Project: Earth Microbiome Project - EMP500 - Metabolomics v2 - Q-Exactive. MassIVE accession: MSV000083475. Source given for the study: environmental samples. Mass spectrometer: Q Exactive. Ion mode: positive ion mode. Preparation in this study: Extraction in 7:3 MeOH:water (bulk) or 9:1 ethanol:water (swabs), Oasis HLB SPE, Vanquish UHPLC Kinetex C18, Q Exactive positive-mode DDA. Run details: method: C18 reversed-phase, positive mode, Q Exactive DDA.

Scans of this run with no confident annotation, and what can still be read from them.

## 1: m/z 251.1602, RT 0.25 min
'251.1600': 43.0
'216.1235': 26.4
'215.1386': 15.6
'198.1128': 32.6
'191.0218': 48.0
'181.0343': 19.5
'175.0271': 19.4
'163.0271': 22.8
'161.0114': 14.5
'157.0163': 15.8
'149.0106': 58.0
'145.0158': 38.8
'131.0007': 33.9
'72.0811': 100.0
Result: The ion is C10H23N2O5+. This ion alone may not settle the call. Some main peaks are unassigned, so the spectrum may be mixed.

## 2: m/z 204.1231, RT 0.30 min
'158.1288': 16.3
'145.0496': 13.9 (C6H9O4+)
'144.1020': 3.7
'144.0655': 4.1 (C6H10NO3+)
'138.0549': 11.0 (C7H8NO2+)
'134.0813': 4.3 (C5H12NO3+)
'126.0550': 25.1 (C6H8NO2+)
'85.0285': 100.0 (C4H5O2+)
'84.0445': 18.9 (C4H6NO+)
'71.0606': 3.3
'71.0495': 5.6 (C4H7O+)
'60.0812': 16.6 (C3H10N+)
Result: Tentatively Acetylcarnitine, CC(=O)OC(CC(=O)O)C[N+](C)(C)C or a related isomer (C9H18NO4, [M]+). Class: Fatty Acyls. Confidence 0.57.
Candidates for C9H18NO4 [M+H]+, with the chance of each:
  Acetylcarnitine, CC(=O)OC(CC(=O)O)C[N+](C)(C)C, p=0.30
  other, p=0.70

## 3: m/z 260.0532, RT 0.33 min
'260.0532': 78.7 (precursor)
'243.1704': 8.6
'176.0219': 9.0
'158.0126': 13.5
'147.1128': 61.2
'147.0762': 28.4
'130.0866': 32.0 (C6H12NO2+)
'130.0499': 14.9 (C5H8NO3+)
'129.1022': 67.6
'105.1105': 7.5
'104.1070': 30.0 (C5H14NO+)
'101.1074': 7.0
'86.0965': 72.3 (C5H12N+)
'84.0809': 100.0 (C5H10N+)
Result: Ion formula probably C6H15NO8P+. This spectrum alone may not be enough to confirm it. Confidence 0.68.
Candidates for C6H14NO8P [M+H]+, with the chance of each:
  glycero-3-phosphoserine, NC(COP(=O)(O)OCC(O)CO)C(=O)O, p=0.46
  other, p=0.54

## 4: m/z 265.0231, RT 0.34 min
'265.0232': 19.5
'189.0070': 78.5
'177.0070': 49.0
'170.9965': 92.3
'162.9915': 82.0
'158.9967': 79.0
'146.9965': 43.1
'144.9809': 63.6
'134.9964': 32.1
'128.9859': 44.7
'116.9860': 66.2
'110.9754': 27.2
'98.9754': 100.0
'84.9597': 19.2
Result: Probably not a sample metabolite as such: calcium adduct ion, CaC7H13O8+. Confidence 0.97.

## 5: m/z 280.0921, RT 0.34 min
'280.0924': 38.3 (precursor)
'262.1287': 70.6
'244.1177': 16.2
'221.0187': 100.0 (C5H11NaO6P+ from *CCOP(=O)([O-])OCC(O)CO)
'216.1229': 10.7
'196.0968': 7.6
'130.0861': 10.1 (C6H12NO2+)
'112.0758': 5.3 (C6H10NO+)
'104.1069': 84.7 (C5H14NO+ choline)
'100.0758': 4.4 (C5H10NO+)
'97.0284': 5.1 (C5H5O2+)
'86.0967': 16.3 (C5H12N+)
'85.0284': 4.6 (C4H5O2+)
'72.0811': 4.6 (C4H10N+)
Result: [M+Na]+ of C8H20NO6P, probably Glycero-3-phosphocholine, C[N+](C)(C)CCOP(=O)([O-])OCC(O)CO. Class: Glycerophospholipids. Confidence 0.80.
Candidates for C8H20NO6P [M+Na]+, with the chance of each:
  Glycero-3-phosphocholine, C[N+](C)(C)CCOP(=O)([O-])OCC(O)CO, p=0.80
  other, p=0.20

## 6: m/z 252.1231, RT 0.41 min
'252.1231': 46.9 (precursor)
'136.0618': 38.3
'132.0655': 12.8 (C5H10NO3+)
'121.0648': 100.0 (C8H9O+)
'117.0545': 3.9
'93.0701': 3.9
Result: The ion is C13H18NO4+. This scan alone may not settle the call. Confidence 0.97.

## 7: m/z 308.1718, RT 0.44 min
'308.1714': 100.0 (precursor)
'263.1129': 15.1 (C12H15N4O3+)
'221.0928': 28.2 (C11H13N2O3+)
'220.1075': 9.6 (C11H14N3O2+)
'202.0973': 6.2 (C11H12N3O+)
'184.0733': 5.2
'177.1018': 7.1 (C10H13N2O+)
'175.0873': 4.5 (C10H11N2O+)
'174.1024': 3.5 (C10H12N3+)
'123.0551': 6.8 (C6H7N2O+)
'106.0290': 15.4 (C6H4NO+)
'86.0964': 4.2 (C5H12N+)
'71.0607': 5.3 (C3H7N2+)
'70.0655': 19.0 (C4H8N+)
Result: Ion formula probably C14H22N5O3+. Confidence 0.53.

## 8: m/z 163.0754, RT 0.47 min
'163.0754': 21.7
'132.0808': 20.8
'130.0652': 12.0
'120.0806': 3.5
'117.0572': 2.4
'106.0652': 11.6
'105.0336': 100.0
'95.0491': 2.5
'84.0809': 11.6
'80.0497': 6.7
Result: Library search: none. No confident formula. Small ions: 106.0652 C7H8N+, 84.0809 C5H10N+.

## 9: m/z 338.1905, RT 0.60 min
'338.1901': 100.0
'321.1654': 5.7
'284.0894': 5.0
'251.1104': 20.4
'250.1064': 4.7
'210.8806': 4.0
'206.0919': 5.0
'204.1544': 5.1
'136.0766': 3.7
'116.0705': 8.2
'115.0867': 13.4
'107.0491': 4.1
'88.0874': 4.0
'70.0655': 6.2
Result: Likely formula C16H24N4O4 ([M+H]+, ion C16H25N4O4+). The selected precursor is its M+1 isotope peak. Confidence 0.91.

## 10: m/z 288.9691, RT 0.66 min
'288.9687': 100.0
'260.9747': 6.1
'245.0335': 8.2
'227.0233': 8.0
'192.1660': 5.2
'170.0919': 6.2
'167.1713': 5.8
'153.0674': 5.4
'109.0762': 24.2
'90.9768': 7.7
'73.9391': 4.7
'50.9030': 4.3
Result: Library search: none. No confident formula. Losses from the precursor: CO to 260.9747.

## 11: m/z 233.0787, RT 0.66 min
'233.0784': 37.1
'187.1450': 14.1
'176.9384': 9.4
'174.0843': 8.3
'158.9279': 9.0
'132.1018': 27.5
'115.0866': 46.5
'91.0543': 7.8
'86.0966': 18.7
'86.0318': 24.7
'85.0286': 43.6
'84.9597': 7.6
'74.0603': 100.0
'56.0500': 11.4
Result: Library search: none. No confident formula. Small ions: 115.0866 C5H11N2O+, 91.0543 C7H7+, 86.0966 C5H12N+, 85.0286 C4H5O2+, 74.0603 C3H8NO+, 56.0500 C3H6N+. Possible markers: 86.0966 (leucine or isoleucine immonium).

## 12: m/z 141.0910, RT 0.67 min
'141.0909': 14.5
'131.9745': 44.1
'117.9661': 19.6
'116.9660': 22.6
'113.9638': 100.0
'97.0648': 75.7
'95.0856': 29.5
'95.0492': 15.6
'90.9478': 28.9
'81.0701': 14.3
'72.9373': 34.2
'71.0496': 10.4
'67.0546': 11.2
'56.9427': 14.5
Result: The ion is C8H13O2+. Some main peaks are unassigned, so the spectrum may be mixed.

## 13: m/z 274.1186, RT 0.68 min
'274.1186': 18.3 (precursor)
'228.1130': 16.9 (C13H14N3O+)
'188.1127': 3.1
'175.1193': 5.4
'156.0767': 45.3 (C6H10N3O2+)
'110.0713': 100.0 (C5H8N3+)
'91.0543': 6.4 (C7H7+)
'71.0495': 2.8
'57.9899': 2.8
Result: [M+H]+ of C14H15N3O3; best candidate, uncertain: O=C(Cc1ccccc1)NC(Cc1cnc[nH]1)C(=O)O. Class: Carboxylic acids and derivatives. Confidence 0.62.
Candidates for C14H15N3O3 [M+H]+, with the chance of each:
  O=C(Cc1ccccc1)NC(Cc1cnc[nH]1)C(=O)O, p=0.62
  other, p=0.38

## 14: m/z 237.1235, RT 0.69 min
'237.1236': 22.4 (precursor)
'191.1180': 2.9
'174.0914': 68.2 (C11H12NO+)
'131.9744': 2.2
'122.0599': 3.1
'120.0810': 10.8 (C8H10N+)
'116.0708': 9.2 (C5H10NO2+)
'105.0336': 100.0 (C7H5O+)
'95.0491': 2.1
'70.0654': 14.4 (C4H8N+)
Result: [M+H]+ of C12H16N2O3; best candidate, uncertain: n5-benzoylornithine, NC(CCCNC(=O)c1ccccc1)C(=O)O. Confidence 0.66.
Candidates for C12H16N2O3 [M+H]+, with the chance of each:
  n5-benzoylornithine, NC(CCCNC(=O)c1ccccc1)C(=O)O, p=0.66
  5-amino-2-benzamidopentanoic acid, NCCCC(NC(=O)c1ccccc1)C(=O)O, p=0.07
  other, p=0.27

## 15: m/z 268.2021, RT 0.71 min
'268.2021': 100.0 (precursor)
'251.1761': 17.2 (C14H23N2O2+)
'221.1648': 7.0 (C13H21N2O+)
'180.9916': 6.5
'163.8109': 5.9
'136.0614': 8.6
'126.0653': 5.4 (C5H8N3O+)
'121.0649': 8.6 (C8H9O+)
'112.0869': 32.0 (C5H10N3+)
'95.0603': 14.8 (C5H7N2+)
'59.9491': 5.0
'56.9706': 4.4
Result: Likely formula C14H25N3O2 ([M+H]+, ion C14H26N3O2+). Confidence 0.81.

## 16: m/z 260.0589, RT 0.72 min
'260.0588': 27.0 (precursor)
'218.0483': 13.8 (C8H12NO4S+)
'201.0215': 15.7 (C8H9O4S+ from *CCc1ccc(OS(=O)(=O)O)cc1)
'180.1019': 36.8 (C10H14NO2+ from *Oc1ccc(CCNC(C)=O)cc1)
'138.0914': 20.3 (C8H12NO+)
'121.0648': 100.0 (C8H9O+)
Result: [M+H]+ of C10H13NO5S, probably [4-(2-acetamidoethyl)phenyl] hydrogen sulfate, CC(=O)NCCc1ccc(OS(=O)(=O)O)cc1. Confidence 0.74.
Candidates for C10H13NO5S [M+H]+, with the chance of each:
  [4-(2-acetamidoethyl)phenyl] hydrogen sulfate, CC(=O)NCCc1ccc(OS(=O)(=O)O)cc1, p=0.74
  other, p=0.26

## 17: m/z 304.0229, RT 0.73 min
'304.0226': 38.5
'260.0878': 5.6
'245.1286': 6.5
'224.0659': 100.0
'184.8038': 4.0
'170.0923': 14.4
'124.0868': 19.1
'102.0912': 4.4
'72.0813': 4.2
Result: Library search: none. No confident formula. Losses from the precursor: SO3 to 224.0659.

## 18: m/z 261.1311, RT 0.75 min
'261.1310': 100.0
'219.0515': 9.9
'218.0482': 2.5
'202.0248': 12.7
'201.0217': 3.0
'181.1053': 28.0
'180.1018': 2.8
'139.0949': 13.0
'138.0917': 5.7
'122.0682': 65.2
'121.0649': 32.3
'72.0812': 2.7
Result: The ion is C10H22NaO6+. This ion alone may not settle the call.

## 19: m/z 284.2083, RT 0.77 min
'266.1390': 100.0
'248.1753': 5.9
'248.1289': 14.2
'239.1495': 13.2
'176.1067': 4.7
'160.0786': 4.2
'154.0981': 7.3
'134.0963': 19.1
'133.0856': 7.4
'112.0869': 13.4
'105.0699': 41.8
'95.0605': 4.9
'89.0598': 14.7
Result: Ion formula probably C13H26N5O2+. This ion alone may not settle the call.

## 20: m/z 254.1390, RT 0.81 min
'254.1380': 11.9 (precursor)
'236.1283': 100.0 (C13H18NO3+)
'105.0699': 78.2 (C8H9+)
'99.8959': 6.6
Result: Ion formula probably C13H20NO4+. Confidence 0.59.

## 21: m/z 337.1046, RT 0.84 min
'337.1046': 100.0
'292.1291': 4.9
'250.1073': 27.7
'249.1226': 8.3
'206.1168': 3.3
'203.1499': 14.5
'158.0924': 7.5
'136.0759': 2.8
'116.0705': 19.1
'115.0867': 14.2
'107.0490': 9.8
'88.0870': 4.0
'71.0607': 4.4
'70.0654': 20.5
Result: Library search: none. No confident formula. Small ions: 158.0924 C6H12N3O2+, 136.0759 C8H10NO+, 116.0705 C5H10NO2+, 115.0867 C5H11N2O+, 107.0490 C7H7O+, 88.0870 C3H10N3+, 71.0607 C3H7N2+, 70.0654 C4H8N+. Possible markers: 70.0654 (proline immonium).

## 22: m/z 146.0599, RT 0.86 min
'146.0601': 45.4 (precursor)
'127.1121': 2.3
'124.0147': 3.9
'123.9648': 2.9
'123.0229': 4.4
'122.0189': 4.9
'118.0651': 100.0 (C8H8N+)
'91.0542': 4.2 (C7H7+)
'87.0441': 10.7
'86.0964': 3.0
'60.0812': 4.0
Result: The ion is C9H8NO+. This scan alone may not settle the call. Confidence 0.98.

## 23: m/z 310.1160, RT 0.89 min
'310.1165': 27.9 (precursor)
'192.0741': 5.6 (C7H11N3NaO2+)
'174.0637': 21.9 (C7H9N3NaO+)
'152.0821': 10.4 (C7H10N3O+)
'146.0693': 9.1 (C6H9N3Na+)
'124.0869': 100.0 (C6H10N3+)
Result: Likely formula C15H17N3O3 ([M+Na]+, ion C15H17N3NaO3+). Class: Carboxylic acids and derivatives. This ion alone may not settle the call. Confidence 0.90.

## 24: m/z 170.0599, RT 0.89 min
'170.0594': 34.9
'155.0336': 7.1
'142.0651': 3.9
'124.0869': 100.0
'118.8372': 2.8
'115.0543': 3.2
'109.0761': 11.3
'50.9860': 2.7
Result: The ion is C11H8NO+. This scan alone may not settle the call. Some main peaks are unassigned, so the spectrum may be mixed.

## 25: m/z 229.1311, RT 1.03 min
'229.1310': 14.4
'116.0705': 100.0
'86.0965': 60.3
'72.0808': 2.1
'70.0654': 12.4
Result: The ion is C12H18N2NaO+. This ion alone may not settle the call. Some main peaks are unassigned, so the spectrum may be mixed.

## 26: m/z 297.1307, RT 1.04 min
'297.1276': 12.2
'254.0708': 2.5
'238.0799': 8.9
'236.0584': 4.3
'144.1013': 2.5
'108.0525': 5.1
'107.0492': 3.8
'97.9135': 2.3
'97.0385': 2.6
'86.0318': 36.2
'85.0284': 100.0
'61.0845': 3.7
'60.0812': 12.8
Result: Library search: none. No confident formula. Small ions: 85.0284 C4H5O2+, 60.0812 C3H10N+. Possible markers: 85.0284 (the acylcarnitine marker).

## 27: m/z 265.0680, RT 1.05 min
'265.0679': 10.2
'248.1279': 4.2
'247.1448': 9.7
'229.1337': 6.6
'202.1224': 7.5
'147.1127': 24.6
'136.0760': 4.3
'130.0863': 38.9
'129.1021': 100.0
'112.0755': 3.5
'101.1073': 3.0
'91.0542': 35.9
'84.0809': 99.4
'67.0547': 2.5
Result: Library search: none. Ranked ion formulas (unconfirmed): C9H17N2O3S2+ (score 0.37, explains 77%). Small ions: 130.0863 C6H12NO2+, 129.1021 C6H13N2O+, 91.0542 C7H7+, 84.0809 C5H10N+. Possible markers: 91.0542 (benzyl or tropylium), 84.0809 (lysine or pipecolate immonium).

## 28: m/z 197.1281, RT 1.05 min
'197.1283': 100.0 (precursor)
'179.1185': 7.5 (C10H15N2O+)
'169.1330': 19.0 (C9H17N2O+)
'162.9552': 7.0
'152.1063': 8.6 (C9H14NO+)
'151.0753': 8.8 (C9H11O2+)
'151.0387': 7.7
'141.1013': 7.6 (C7H13N2O+)
'138.0633': 12.2
'137.0597': 22.5 (C8H9O2+)
'101.0707': 6.3 (C4H9N2O+)
'69.0701': 6.3 (C5H9+)
Result: Ion formula probably C10H17N2O2+. Confidence 0.52.

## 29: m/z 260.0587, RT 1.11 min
'260.0587': 26.1 (precursor)
'218.0480': 13.6 (C8H12NO4S+)
'201.0213': 14.3 (C8H9O4S+ from *CCc1ccc(OS(=O)(=O)O)cc1)
'180.1018': 36.6 (C10H14NO2+ from *Oc1ccc(CCNC(C)=O)cc1)
'138.0913': 21.9 (C8H12NO+)
'121.0647': 100.0 (C8H9O+)
Result: [M+H]+ of C10H13NO5S, probably [4-(2-acetamidoethyl)phenyl] hydrogen sulfate, CC(=O)NCCc1ccc(OS(=O)(=O)O)cc1. Confidence 0.74.
Candidates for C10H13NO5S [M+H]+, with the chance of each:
  [4-(2-acetamidoethyl)phenyl] hydrogen sulfate, CC(=O)NCCc1ccc(OS(=O)(=O)O)cc1, p=0.74
  other, p=0.26
